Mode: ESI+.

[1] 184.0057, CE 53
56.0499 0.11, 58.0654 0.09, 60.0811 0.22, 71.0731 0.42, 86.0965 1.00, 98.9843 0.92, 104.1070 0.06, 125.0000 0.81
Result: Not annotated. The spectrum may be mixed. Retention time: 14.5 min.

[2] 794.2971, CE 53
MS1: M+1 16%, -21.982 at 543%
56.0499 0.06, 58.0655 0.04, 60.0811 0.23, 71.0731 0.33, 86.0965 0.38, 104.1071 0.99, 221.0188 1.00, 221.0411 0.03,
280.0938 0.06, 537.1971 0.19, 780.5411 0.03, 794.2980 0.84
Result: Low-mass fragments fit 104.1071 C5H14NO+, 86.0965 C5H12N+, 60.0811 C3H10N+, 56.0499 C3H6N+. Retention time: 13.5 min.

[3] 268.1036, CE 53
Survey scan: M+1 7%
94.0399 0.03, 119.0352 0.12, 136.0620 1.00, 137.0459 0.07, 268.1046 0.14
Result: Likely Adenosine, Nc1ncnc2c1ncn2C1OC(CO)C(O)C1O (C10H13N5O4, [M+H]+). Likely class: Purine nucleosides. (p = 0.84). Retention time: 13.8 min.
Peaks: 268.1046 = C10H14N5O4+ (precursor); 137.0459 = C5H5N4O+; 136.0620 = C5H6N5+ protonated adenine; 119.0352 = C5H3N4+
Chance of each structure for C10H13N5O4 [M+H]+: Adenosine, Nc1ncnc2c1ncn2C1OC(CO)C(O)C1O, p=0.84; other, p=0.16

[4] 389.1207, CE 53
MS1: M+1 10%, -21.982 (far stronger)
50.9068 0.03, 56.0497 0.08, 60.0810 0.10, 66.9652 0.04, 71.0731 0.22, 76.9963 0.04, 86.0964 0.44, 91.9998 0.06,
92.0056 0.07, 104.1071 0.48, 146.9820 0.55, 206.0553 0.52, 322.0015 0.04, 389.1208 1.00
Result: Best ion formula, uncertain: C10H28N2NaO8P2+. (p = 0.85). Retention time: 14.5 min.
Peaks: 389.1208 = C10H28N2NaO8P2+ (precursor); 206.0553 = C5H14NNaO4P+; 104.1071 = C5H14NO+; 91.9998 = C4N2O+•; 86.0964 = C5H12N+; 60.0810 = C3H10N+; 56.0497 = C3H6N+

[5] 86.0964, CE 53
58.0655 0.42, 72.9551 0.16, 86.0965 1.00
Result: Likely formula C5H11N ([M+H]+, ion C5H12N+). This scan alone may not settle the call. (p = 0.81) The spectrum may be mixed. Retention time: 14.1 min.
Peaks: 86.0965 = C5H12N+ (precursor); 58.0655 = C3H8N+
Chance of each structure for C5H11N [M+H]+: Piperidine, C1CCNCC1, p=0.32; other, p=0.68

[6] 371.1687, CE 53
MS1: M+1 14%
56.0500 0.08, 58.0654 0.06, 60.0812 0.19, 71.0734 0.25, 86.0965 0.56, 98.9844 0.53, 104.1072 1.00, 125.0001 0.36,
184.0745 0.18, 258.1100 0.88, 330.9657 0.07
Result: Low-mass fragments fit 104.1072 C5H14NO+, 86.0965 C5H12N+, 60.0812 C3H10N+, 58.0654 C3H8N+, 56.0500 C3H6N+. Ranked ion formulas (unconfirmed): C12H28N4O7P+ (score 0.35, explains 96%); C17H24N4NaO4+ (score 0.10, explains 96%). Retention time: 13.6 min.

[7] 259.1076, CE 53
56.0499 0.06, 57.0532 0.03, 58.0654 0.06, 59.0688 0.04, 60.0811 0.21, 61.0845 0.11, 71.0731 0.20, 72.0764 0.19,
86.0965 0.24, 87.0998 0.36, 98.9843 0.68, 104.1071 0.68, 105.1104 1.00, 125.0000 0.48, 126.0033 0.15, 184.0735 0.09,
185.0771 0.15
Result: Low-mass fragments fit 104.1071 C5H14NO+, 86.0965 C5H12N+, 60.0811 C3H10N+, 58.0654 C3H8N+, 56.0499 C3H6N+. The spectrum may be mixed. Retention time: 13.6 min.

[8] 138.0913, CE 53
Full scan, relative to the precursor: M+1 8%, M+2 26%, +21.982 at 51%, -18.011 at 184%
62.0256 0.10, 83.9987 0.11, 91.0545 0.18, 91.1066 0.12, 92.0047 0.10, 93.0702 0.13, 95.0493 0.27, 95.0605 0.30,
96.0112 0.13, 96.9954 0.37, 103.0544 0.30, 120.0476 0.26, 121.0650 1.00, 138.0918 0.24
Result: Composition C8H12NO+; not identified further. This scan alone may not settle the call. (p = 0.98). Retention time: 13.8 min.
Peaks: 138.0918 = C8H12NO+ (precursor); 121.0650 = C8H9O+; 103.0544 = C8H7+; 95.0493 = C6H7O+; 93.0702 = C7H9+; 91.0545 = C7H7+

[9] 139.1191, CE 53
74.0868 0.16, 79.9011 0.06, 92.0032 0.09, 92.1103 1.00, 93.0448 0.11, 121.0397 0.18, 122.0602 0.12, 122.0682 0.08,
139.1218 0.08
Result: No annotation. Retention time: 13.7 min.

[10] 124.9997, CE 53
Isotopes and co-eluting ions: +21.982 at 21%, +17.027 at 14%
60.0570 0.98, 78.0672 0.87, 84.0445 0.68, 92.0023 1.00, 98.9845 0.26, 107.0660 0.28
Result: Composition C2H6O4P+; not identified further. May be an in-source fragment. Some main peaks are unassigned, so the spectrum may be mixed. Retention time: 14.5 min.

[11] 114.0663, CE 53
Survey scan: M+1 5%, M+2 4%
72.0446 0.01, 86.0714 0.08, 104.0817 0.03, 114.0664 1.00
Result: Likely Creatinine, CN1CC(=O)NC1=N (C4H7N3O, [M+H]+). (p = 0.71). Retention time: 13.8 min.
Peaks: 114.0664 = C4H8N3O+ (precursor); 86.0714 = C3H8N3+; 72.0446 = C3H6NO+
Chance of each structure: Creatinine, CN1CC(=O)NC1=N as [M+H]+, p=0.71; Creatine, CN(CC(=O)O)C(=N)N as [M+H-H2O]+, p=0.05; other, p=0.24

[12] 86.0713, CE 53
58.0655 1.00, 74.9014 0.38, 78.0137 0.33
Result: Composition C3H8N3+; not identified further. The spectrum may be mixed. Retention time: 14.0 min.

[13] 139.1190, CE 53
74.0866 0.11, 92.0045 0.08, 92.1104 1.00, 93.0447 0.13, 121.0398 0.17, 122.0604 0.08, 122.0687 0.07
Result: Not annotated. Retention time: 14.4 min.

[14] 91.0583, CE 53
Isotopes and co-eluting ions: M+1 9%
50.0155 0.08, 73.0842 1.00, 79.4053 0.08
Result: Composition C3H8NO2+; not identified further. What was isolated is the M+1 isotope of that ion. Retention time: 14.5 min.

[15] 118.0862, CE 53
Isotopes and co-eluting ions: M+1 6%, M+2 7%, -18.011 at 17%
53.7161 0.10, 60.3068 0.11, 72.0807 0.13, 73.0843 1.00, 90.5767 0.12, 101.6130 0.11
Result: Best ion formula, uncertain: C5H12NO2+. Some main peaks are unassigned, so the spectrum may be mixed. Retention time: 14.1 min.

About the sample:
Organism or sample type: Mus musculus
Mass spectrometer: Thermo Q Exactive Orbitrap
Treatment: vehicle (saline)
Material: duodenum intestinal content
Time: 4 h after injection
Sample: chromatography: HILIC; Merck SeQuant ZIC-HILIC (150 x 2.1 mm, 5 µm); sample source: Intestinal content; treatment group: Vehicle
Data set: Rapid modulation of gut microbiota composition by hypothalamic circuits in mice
